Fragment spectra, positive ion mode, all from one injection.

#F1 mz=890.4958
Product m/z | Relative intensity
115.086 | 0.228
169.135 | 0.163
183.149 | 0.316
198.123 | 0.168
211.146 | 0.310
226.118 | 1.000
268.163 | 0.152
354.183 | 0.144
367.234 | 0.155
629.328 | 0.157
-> By mass alone: 115.086 C5H11N2O+. No confident formula. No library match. tR 300 s.

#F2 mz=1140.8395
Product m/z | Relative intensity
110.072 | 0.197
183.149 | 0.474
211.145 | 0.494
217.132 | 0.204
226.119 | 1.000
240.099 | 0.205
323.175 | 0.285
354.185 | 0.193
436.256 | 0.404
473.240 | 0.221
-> By mass alone: 110.072 C5H8N3+. No confident formula. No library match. tR 302 s.

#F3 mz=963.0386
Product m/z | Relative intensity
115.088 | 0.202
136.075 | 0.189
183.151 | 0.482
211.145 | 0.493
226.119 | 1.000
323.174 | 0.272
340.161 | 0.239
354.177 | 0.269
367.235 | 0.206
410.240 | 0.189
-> No confident formula. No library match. tR 302 s.

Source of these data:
Sample origin: Homo sapiens
MS platform: maXis
Run details: extract: methanol-water (4:1); clinical group: healthy; material: breast milk; method: positive ESI, C18 RP-UPLC, maXis Impact, 5 uL injection
Keywords: breast milk, GNPS, SEED CMI
